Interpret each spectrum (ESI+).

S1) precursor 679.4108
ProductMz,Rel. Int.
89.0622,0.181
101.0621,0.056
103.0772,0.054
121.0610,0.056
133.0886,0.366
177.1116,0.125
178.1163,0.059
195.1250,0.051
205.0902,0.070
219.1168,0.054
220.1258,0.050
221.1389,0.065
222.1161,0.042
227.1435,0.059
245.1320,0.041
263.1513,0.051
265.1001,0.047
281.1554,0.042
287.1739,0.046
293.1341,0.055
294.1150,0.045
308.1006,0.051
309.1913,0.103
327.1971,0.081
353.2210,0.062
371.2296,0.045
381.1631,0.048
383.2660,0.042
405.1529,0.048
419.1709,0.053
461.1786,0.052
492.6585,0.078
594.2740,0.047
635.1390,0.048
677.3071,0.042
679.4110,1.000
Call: Tentative composition C30H63O16+. A better scan would help confirm this. Observed at 3.1 min.

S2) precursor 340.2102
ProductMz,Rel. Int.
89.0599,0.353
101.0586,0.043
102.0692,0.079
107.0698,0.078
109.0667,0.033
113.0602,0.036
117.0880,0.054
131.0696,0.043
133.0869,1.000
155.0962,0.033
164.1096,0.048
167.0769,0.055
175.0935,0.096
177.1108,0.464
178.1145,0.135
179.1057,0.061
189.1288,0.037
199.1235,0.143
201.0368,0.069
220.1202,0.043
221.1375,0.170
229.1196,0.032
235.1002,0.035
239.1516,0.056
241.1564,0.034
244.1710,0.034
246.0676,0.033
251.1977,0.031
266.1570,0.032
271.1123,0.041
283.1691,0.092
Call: Tentative composition C18H30NO5+. A better scan would help confirm this. (p = 0.83). Observed at 3.1 min.

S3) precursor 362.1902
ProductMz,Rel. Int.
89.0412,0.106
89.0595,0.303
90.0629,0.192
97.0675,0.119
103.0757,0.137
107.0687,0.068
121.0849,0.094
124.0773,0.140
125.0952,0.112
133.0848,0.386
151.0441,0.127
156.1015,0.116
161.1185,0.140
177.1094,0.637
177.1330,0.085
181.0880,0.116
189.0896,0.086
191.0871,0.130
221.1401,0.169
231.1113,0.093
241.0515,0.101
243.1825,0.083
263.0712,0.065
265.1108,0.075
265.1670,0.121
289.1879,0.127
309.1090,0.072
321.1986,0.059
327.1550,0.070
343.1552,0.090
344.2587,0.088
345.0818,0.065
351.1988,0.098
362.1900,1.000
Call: Mass differences fit H2O + NH3 to 327.1550. Tentative composition C18H29NNaO5+. Another ion of the same compound would help confirm this. Observed at 3.1 min.

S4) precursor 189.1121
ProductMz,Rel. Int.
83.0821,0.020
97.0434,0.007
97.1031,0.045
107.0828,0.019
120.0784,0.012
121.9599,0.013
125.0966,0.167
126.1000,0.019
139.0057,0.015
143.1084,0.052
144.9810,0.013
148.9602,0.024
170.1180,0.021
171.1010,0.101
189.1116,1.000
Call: Mass differences fit H2O to 171.1010, CH2O2 + H2O to 125.0966. Tentatively Azelaic acid, O=C(O)CCCCCCCC(=O)O (C9H16O4, [M+H]+). Likely class: Fatty Acyls. A better scan would help confirm this. (p = 0.64). Observed at 3.1 min.
Ranked candidates for C9H16O4 [M+H]+: Azelaic acid, O=C(O)CCCCCCCC(=O)O (0.64); not listed (0.36)

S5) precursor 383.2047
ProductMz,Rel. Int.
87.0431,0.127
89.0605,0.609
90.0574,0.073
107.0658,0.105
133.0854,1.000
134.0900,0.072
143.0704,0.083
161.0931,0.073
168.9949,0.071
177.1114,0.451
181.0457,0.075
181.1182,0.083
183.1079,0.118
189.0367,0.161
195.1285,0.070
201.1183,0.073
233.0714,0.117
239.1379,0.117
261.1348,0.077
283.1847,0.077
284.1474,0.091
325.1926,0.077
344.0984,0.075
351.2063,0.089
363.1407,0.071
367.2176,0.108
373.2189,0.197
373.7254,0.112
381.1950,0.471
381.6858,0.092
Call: Low-mass fragments fit 89.0605 C4H9O2+, 87.0431 C4H7O2+. Possible markers: 89.0605 (polyethylene glycol unit). No confident formula. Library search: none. Observed at 3.1 min.

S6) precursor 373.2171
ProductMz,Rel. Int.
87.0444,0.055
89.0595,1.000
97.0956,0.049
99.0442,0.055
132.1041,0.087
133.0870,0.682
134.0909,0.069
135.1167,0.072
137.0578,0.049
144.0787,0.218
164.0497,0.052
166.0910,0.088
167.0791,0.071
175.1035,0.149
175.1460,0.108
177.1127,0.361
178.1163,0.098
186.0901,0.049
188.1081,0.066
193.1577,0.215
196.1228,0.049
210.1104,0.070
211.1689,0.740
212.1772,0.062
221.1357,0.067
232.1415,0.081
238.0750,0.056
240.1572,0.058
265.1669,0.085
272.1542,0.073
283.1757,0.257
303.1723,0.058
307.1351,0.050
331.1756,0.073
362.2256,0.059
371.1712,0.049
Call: Low-mass fragments fit 135.1167 C10H15+, 89.0595 C4H9O2+, 87.0444 C4H7O2+. Possible markers: 89.0595 (polyethylene glycol unit). No confident formula. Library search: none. Observed at 3.1 min.

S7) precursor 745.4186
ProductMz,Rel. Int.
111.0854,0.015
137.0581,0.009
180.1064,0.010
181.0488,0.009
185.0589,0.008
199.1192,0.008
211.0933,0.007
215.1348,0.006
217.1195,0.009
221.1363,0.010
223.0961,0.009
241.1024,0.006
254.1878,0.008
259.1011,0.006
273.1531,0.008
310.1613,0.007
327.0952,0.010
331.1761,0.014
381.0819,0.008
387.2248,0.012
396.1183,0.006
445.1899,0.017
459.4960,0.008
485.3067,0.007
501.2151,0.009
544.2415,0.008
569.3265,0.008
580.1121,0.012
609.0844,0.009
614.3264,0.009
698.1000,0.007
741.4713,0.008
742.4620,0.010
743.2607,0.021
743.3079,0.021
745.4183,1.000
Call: Tentative composition C32H66NaO17+. Another ion of the same compound would help confirm this. Observed at 3.1 min.

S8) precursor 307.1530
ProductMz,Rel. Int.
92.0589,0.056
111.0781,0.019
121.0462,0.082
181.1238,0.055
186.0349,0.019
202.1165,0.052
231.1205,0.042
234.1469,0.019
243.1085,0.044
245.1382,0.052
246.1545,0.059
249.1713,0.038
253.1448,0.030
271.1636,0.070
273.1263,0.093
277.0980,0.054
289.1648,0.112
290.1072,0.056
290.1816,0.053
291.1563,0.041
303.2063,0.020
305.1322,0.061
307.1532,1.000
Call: Tentative composition C15H24NaO5+. A better scan would help confirm this. Observed at 3.1 min.

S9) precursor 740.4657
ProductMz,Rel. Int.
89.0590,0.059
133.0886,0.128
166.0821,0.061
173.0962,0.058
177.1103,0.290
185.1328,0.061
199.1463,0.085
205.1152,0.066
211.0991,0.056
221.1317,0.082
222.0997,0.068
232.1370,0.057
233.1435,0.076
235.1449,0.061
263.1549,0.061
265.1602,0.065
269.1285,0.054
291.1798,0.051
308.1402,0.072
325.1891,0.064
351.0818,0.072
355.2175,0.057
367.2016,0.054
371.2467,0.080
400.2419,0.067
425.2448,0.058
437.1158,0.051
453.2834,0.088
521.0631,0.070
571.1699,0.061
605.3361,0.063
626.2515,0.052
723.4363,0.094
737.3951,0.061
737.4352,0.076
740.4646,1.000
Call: Mass differences fit NH3 to 723.4363. Tentative composition C32H70NO17+. A better scan would help confirm this. Observed at 3.1 min.

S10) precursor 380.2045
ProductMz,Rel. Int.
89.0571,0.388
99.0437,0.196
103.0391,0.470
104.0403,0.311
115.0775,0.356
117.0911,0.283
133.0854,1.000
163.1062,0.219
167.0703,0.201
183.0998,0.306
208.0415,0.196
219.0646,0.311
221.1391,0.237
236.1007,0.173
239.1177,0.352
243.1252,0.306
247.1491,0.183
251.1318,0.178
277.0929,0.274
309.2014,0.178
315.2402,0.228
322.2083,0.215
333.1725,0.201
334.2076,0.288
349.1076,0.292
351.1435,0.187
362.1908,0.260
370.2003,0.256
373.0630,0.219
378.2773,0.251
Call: Tentative composition C20H30NO6+. A better scan would help confirm this. Observed at 3.2 min.

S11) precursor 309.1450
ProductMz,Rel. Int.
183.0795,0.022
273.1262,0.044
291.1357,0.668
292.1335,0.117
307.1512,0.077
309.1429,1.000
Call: Mass differences fit H2O to 291.1357. Tentative composition C15H21N2O5+. The call may need more than this one scan. (p = 0.65). Observed at 3.2 min.

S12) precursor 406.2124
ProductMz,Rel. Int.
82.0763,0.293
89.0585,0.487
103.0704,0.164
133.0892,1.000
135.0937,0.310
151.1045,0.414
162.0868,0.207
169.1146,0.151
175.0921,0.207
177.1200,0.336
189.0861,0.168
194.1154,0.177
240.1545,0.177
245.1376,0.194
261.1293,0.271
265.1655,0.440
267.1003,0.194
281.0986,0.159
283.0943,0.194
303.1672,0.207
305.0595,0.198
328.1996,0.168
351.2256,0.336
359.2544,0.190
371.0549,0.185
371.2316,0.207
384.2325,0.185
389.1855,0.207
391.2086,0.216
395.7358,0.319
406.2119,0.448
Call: Mass differences fit NH3 to 389.1855. Low-mass fragments fit 89.0585 C4H9O2+. Possible markers: 89.0585 (polyethylene glycol unit). No confident formula. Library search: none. Observed at 3.2 min.

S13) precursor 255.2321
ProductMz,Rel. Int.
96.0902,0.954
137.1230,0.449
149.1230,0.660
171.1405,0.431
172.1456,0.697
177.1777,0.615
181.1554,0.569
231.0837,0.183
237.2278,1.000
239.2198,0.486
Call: The ion is C16H31O2+. A better scan would help confirm this. Observed at 3.2 min.

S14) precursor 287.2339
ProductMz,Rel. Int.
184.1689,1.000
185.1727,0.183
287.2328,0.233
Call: [M+H]+ of C15H30N2O3, probably carboxymethyl-dimethyl-[3-(octanoylamino)propyl]azanium, CCCCCCCC(=O)NCCC[N+](C)(C)CC(=O)[O-]. (p = 0.81). Observed at 3.2 min.
Ranked candidates for C15H30N2O3 [M+H]+: carboxymethyl-dimethyl-[3-(octanoylamino)propyl]azanium, CCCCCCCC(=O)NCCC[N+](C)(C)CC(=O)[O-] (0.81); not listed (0.19)

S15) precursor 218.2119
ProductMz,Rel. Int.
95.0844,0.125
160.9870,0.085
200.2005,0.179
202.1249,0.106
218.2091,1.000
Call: Mass differences fit H2O to 200.2005. Ion C12H28NO2+, likely [M+H]+ of C12H27NO2; structure open. (p = 0.72). Observed at 3.2 min.

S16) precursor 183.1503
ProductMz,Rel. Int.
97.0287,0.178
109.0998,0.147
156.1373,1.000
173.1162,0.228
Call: Ion C10H19N2O+, likely [M+H]+ of C10H18N2O; structure open. A better scan would help confirm this. (p = 0.76). Observed at 3.2 min.

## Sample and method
Organism or sample type: Homo sapiens
Instrument: maXis
Preparation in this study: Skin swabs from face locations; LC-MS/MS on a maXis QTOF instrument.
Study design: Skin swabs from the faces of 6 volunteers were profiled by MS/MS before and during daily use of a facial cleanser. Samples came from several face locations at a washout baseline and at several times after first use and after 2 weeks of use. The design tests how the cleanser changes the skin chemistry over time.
Treatment: Colgate facial cleanser
Material: facial skin swab
Time: day 14, 0 hours after use
Data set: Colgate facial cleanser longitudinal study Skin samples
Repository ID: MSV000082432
